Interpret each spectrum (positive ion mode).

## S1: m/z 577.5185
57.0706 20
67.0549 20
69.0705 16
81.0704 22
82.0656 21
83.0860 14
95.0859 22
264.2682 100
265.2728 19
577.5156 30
Tentative composition C37H69O4+. Estimated probability 0.77. Elutes at 4.5 min.
Assigned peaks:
- m/z 57.0706 C4H9+
- m/z 67.0549 C5H7+
- m/z 69.0705 C5H9+
- m/z 81.0704 C6H9+
- m/z 83.0860 C6H11+
- m/z 95.0859 C7H11+
- m/z 577.5156 C37H69O4+ (precursor)

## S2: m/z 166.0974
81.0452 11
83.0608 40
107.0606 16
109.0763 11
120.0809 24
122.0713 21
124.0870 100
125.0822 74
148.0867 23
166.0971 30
C8H12N3O+; most likely C8H11N3O as [M+H]+. No structure assigned. Estimated probability 0.84. Elutes at 4.3 min.
Ranked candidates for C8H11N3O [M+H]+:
- N-(2,5-dimethylpyrimidin-4-yl)acetamide, CC(=O)Nc1nc(C)ncc1C (in silico): 0.09
- CC(=O)Nc1cnc(C)nc1C (in silico): 0.04
- CC(=O)Nc1nc(C)cnc1C (in silico): 0.04
- something else: 0.83
Assigned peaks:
- m/z 81.0452 C4H5N2+ loss of C4H7NO
- m/z 83.0608 C4H7N2+ loss of C4H5NO
- m/z 107.0606 C6H7N2+ loss of C2H5NO
- m/z 109.0763 C6H9N2+ loss of C2H3NO
- m/z 122.0713 C6H8N3+ loss of C2H4O
- m/z 124.0870 C6H10N3+ loss of C2H2O
- m/z 148.0867 C8H10N3+ loss of H2O
- m/z 166.0971 C8H12N3O+ (precursor)

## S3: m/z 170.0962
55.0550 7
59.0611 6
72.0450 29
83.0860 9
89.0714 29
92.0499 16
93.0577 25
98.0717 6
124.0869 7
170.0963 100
Ion formula C12H12N+; adduct and structure open. Elutes at 4.3 min.

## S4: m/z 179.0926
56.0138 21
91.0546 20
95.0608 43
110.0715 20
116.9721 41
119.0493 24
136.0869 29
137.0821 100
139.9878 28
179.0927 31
C8H11N4O+; most likely C8H10N4O as [M+H]+. No structure assigned. Estimated probability 0.81. Elutes at 4.2 min.
Assigned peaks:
- m/z 56.0138 C2H2NO+ loss of C6H9N3
- m/z 95.0608 C5H7N2+ loss of C3H4N2O
- m/z 110.0715 C5H8N3+ loss of C3H3NO
- m/z 136.0869 C7H10N3+ loss of HNCO
- m/z 137.0821 C6H9N4+ loss of C2H2O
- m/z 179.0927 C8H11N4O+ (precursor)

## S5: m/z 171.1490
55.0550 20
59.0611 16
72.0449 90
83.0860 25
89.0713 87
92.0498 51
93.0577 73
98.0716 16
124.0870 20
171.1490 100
C9H19N2O+; most likely C9H18N2O as [M+H]+. No structure assigned. Estimated probability 0.88. Elutes at 4.4 min.
Ranked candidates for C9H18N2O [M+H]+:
- 3-Cyclohexyl-1,1-dimethylurea, CN(C)C(=O)NC1CCCCC1: 0.35
- something else: 0.65
Assigned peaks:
- m/z 55.0550 C4H7+ loss of C5H12N2O
- m/z 59.0611 C2H7N2+ loss of C7H12O
- m/z 72.0449 C3H6NO+ loss of C6H13N
- m/z 83.0860 C6H11+ loss of C3H8N2O
- m/z 89.0713 C3H9N2O+ loss of C6H10
- m/z 92.0498 C6H6N+ loss of C3H13NO
- m/z 93.0577 C6H7N+•
- m/z 171.1490 C9H19N2O+ (precursor)

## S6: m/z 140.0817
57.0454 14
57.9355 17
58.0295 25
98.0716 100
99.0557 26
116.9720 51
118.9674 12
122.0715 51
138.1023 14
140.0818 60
C6H10N3O+; most likely C6H9N3O as [M+H]+. No structure assigned. Estimated probability 0.86. Elutes at 4.2 min.
Assigned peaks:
- m/z 57.0454 C2H5N2+ loss of C4H5NO
- m/z 58.0295 C2H4NO+ loss of C4H6N2
- m/z 98.0716 C4H8N3+ loss of C2H2O
- m/z 99.0557 C4H7N2O+ loss of C2H3N
- m/z 122.0715 C6H8N3+ loss of H2O
- m/z 140.0818 C6H10N3O+ (precursor)

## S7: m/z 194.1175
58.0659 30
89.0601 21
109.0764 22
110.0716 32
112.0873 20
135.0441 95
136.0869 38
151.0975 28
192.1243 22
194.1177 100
C11H16NO2+; most likely C11H15NO2 as [M+H]+. No structure assigned. Elutes at 4.3 min.

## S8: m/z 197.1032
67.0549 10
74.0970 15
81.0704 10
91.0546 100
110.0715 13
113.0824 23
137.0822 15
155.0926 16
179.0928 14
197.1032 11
C8H13N4O2+; most likely C8H12N4O2 as [M+H]+. No structure assigned. This scan alone may not settle the call. Estimated probability 0.84. Elutes at 4.3 min.
Assigned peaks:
- m/z 67.0549 C5H7+ loss of C3H6N4O2
- m/z 81.0704 C6H9+ loss of C2H4N4O2
- m/z 110.0715 C5H8N3+ loss of C3H5NO2
- m/z 113.0824 C4H9N4+ loss of C4H4O2
- m/z 137.0822 C6H9N4+ loss of C2H4O2
- m/z 155.0926 C6H11N4O+ loss of C2H2O
- m/z 179.0928 C8H11N4O+ loss of H2O
- m/z 197.1032 C8H13N4O2+ (precursor)

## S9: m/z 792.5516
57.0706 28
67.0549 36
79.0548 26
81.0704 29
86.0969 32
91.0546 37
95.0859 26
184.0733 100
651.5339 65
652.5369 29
Tentative composition C45H79NO8P+. Estimated probability 0.85. Elutes at 4.3 min.
Assigned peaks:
- m/z 57.0706 C4H9+
- m/z 67.0549 C5H7+
- m/z 79.0548 C6H7+
- m/z 81.0704 C6H9+
- m/z 86.0969 C5H12N+
- m/z 91.0546 C7H7+
- m/z 95.0859 C7H11+
- m/z 184.0733 C5H15NO4P+

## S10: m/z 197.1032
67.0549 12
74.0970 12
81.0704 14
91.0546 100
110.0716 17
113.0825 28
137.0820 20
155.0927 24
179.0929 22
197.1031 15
C8H13N4O2+; most likely C8H12N4O2 as [M+H]+. No structure assigned. This scan alone may not settle the call. Estimated probability 0.84. Elutes at 4.5 min.
Assigned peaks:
- m/z 67.0549 C5H7+ loss of C3H6N4O2
- m/z 81.0704 C6H9+ loss of C2H4N4O2
- m/z 110.0716 C5H8N3+ loss of C3H5NO2
- m/z 113.0825 C4H9N4+ loss of C4H4O2
- m/z 137.0820 C6H9N4+ loss of C2H4O2
- m/z 155.0927 C6H11N4O+ loss of C2H2O
- m/z 179.0929 C8H11N4O+ loss of H2O
- m/z 197.1031 C8H13N4O2+ (precursor)

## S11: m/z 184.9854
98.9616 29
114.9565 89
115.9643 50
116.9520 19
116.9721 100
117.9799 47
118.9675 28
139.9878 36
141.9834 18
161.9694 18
Likely inorganic or metal-containing ion. Estimated probability 0.80. Elutes at 4.4 min.

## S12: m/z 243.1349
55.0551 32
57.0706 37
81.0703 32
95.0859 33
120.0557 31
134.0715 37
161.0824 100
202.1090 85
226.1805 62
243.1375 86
Fragments with one fitting formula: 134.0715 C7H8N3+, 120.0557 C6H6N3+, 95.0859 C7H11+, 81.0703 C6H9+, 57.0706 C4H9+, 55.0551 C4H7+. Formula: undetermined. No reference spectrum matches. Elutes at 4.2 min.

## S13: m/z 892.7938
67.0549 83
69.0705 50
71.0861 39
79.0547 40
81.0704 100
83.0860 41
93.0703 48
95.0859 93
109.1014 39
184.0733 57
Fragments with one fitting formula: 109.1014 C8H13+, 95.0859 C7H11+, 93.0703 C7H9+, 83.0860 C6H11+, 81.0704 C6H9+, 79.0547 C6H7+, 71.0861 C5H11+, 69.0705 C5H9+, 67.0549 C5H7+. Formula: undetermined. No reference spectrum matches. Elutes at 4.3 min.

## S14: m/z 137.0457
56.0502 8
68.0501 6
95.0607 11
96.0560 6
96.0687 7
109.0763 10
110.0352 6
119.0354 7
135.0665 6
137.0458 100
C5H5N4O+; most likely C5H4N4O as [M+H]+. No structure assigned. Elutes at 4.2 min.

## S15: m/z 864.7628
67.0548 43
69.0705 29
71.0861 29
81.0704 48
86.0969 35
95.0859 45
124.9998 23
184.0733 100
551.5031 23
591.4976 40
Fragments with one fitting formula: 95.0859 C7H11+, 86.0969 C5H12N+, 81.0704 C6H9+, 71.0861 C5H11+, 69.0705 C5H9+, 67.0548 C5H7+. Formula: undetermined. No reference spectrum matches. Elutes at 4.4 min.

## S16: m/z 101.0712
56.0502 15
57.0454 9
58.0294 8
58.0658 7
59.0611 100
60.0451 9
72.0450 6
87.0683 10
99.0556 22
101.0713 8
C4H9N2O+; most likely C4H8N2O as [M+H]+. No structure assigned. Estimated probability 0.82. Elutes at 4.5 min.
Assigned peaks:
- m/z 56.0502 C3H6N+ loss of CH3NO
- m/z 57.0454 C2H5N2+ loss of C2H4O
- m/z 58.0294 C2H4NO+ loss of C2H5N
- m/z 58.0658 C3H8N+ loss of HNCO
- m/z 59.0611 C2H7N2+ loss of C2H2O
- m/z 60.0451 C2H6NO+ loss of C2H3N
- m/z 72.0450 C3H6NO+ loss of CH3N
- m/z 101.0713 C4H9N2O+ (precursor)

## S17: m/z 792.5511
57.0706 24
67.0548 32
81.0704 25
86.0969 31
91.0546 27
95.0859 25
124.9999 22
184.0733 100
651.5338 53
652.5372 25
Tentative composition C45H79NO8P+. Class: Glycerophospholipids. Estimated probability 0.85. Elutes at 4.5 min.
Assigned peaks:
- m/z 57.0706 C4H9+
- m/z 67.0548 C5H7+
- m/z 81.0704 C6H9+
- m/z 86.0969 C5H12N+
- m/z 91.0546 C7H7+
- m/z 95.0859 C7H11+
- m/z 124.9999 C2H6O4P+
- m/z 184.0733 C5H15NO4P+

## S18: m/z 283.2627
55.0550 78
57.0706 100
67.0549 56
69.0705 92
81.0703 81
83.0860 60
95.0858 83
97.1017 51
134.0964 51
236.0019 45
C18H35O2+; most likely C18H34O2 as [M+H]+. No structure assigned. Estimated probability 0.80. Elutes at 4.5 min.
Assigned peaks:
- m/z 55.0550 C4H7+
- m/z 57.0706 C4H9+
- m/z 67.0549 C5H7+
- m/z 69.0705 C5H9+
- m/z 81.0703 C6H9+
- m/z 83.0860 C6H11+
- m/z 95.0858 C7H11+ loss of C11H24O2
- m/z 97.1017 C7H13+ loss of C11H22O2

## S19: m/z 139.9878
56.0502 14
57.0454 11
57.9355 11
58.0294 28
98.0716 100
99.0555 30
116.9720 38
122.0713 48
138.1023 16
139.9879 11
Formula: undetermined. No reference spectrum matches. Elutes at 4.2 min.

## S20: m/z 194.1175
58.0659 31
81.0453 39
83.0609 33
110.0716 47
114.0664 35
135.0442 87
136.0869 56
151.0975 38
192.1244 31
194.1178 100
Ion formula C11H16NO2+; adduct and structure open. This scan alone may not settle the call. Elutes at 4.5 min.

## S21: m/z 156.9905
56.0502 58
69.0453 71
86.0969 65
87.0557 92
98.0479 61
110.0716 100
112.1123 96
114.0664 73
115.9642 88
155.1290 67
Formula: undetermined. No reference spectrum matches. Elutes at 4.2 min.

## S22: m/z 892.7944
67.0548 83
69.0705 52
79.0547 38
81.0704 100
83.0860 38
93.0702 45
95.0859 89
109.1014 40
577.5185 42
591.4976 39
Fragments with one fitting formula: 109.1014 C8H13+, 95.0859 C7H11+, 93.0702 C7H9+, 83.0860 C6H11+, 81.0704 C6H9+, 79.0547 C6H7+, 69.0705 C5H9+, 67.0548 C5H7+. Formula: undetermined. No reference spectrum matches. Elutes at 4.4 min.

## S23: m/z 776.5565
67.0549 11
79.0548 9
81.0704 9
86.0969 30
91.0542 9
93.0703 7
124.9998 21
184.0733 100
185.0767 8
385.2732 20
Tentative composition C45H79NO7P+. Estimated probability 0.85. Elutes at 4.3 min.
Assigned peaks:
- m/z 67.0549 C5H7+
- m/z 79.0548 C6H7+
- m/z 81.0704 C6H9+
- m/z 86.0969 C5H12N+
- m/z 91.0542 C7H7+
- m/z 93.0703 C7H9+
- m/z 124.9998 C2H6O4P+
- m/z 184.0733 C5H15NO4P+

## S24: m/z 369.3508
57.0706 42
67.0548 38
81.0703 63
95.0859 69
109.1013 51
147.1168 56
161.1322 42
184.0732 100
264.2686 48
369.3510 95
Fragments with one fitting formula: 161.1322 C12H17+, 147.1168 C11H15+, 109.1013 C8H13+, 95.0859 C7H11+, 81.0703 C6H9+, 67.0548 C5H7+, 57.0706 C4H9+. Formula: undetermined. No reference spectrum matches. Elutes at 4.2 min.

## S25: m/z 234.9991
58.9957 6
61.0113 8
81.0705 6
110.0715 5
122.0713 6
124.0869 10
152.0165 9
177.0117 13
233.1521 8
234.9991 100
Tentative composition C10H7N2OS2+. The call may need more than this one scan. Elutes at 4.1 min.

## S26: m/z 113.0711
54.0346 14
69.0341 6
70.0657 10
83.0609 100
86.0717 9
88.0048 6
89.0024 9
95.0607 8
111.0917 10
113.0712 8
C5H9N2O+; most likely C5H8N2O as [M+H]+. No structure assigned. Estimated probability 0.86. Elutes at 4.4 min.
Assigned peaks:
- m/z 54.0346 C3H4N+ loss of C2H5NO
- m/z 69.0341 C4H5O+ loss of CH4N2
- m/z 70.0657 C4H8N+ loss of HNCO
- m/z 83.0609 C4H7N2+ loss of CH2O
- m/z 95.0607 C5H7N2+ loss of H2O
- m/z 113.0712 C5H9N2O+ (precursor)

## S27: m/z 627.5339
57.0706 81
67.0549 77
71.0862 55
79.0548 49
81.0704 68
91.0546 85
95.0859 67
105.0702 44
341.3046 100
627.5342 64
Tentative composition C41H71O4+. Estimated probability 0.51. Elutes at 4.1 min.
Assigned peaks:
- m/z 57.0706 C4H9+
- m/z 67.0549 C5H7+
- m/z 71.0862 C5H11+
- m/z 79.0548 C6H7+
- m/z 81.0704 C6H9+
- m/z 91.0546 C7H7+
- m/z 95.0859 C7H11+
- m/z 105.0702 C8H9+
- m/z 341.3046 C21H41O3+
- m/z 627.5342 C41H71O4+ (precursor)

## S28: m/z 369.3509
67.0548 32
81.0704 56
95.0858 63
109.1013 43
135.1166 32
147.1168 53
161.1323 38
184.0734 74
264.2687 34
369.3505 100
Fragments with one fitting formula: 161.1323 C12H17+, 147.1168 C11H15+, 135.1166 C10H15+, 109.1013 C8H13+, 95.0858 C7H11+, 81.0704 C6H9+, 67.0548 C5H7+. Formula: undetermined. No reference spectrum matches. Elutes at 4.4 min.

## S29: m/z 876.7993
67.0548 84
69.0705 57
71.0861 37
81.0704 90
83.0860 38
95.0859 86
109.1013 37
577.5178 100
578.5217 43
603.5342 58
Ion formula C55H106NO6+; adduct and structure open. Estimated probability 1.00. Elutes at 4.5 min.
Assigned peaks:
- m/z 67.0548 C5H7+
- m/z 69.0705 C5H9+
- m/z 71.0861 C5H11+
- m/z 81.0704 C6H9+
- m/z 83.0860 C6H11+
- m/z 95.0859 C7H11+
- m/z 109.1013 C8H13+
- m/z 603.5342 C39H71O4+

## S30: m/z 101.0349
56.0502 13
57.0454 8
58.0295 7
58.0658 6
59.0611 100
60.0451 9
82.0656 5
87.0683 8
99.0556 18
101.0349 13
C3H5N2O2+; most likely C3H4N2O2 as [M+H]+. No structure assigned. Some main peaks are unassigned, so the spectrum may be mixed. Elutes at 4.5 min.

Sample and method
Source: Mus musculus
Mass spectrometer: Q Exactive
Preparation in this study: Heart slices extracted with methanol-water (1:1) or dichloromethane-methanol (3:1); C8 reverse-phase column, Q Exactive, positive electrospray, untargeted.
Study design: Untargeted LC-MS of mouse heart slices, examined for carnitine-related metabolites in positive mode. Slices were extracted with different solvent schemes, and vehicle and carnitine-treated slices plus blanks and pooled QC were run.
Extract: methanol-water (1:1)
Material: heart slices
Latitude and longitude as deposited: 35.19 N, 97.44 W
Treatment: vehicle
Method: C8 column, positive mode, Q Exactive
Title: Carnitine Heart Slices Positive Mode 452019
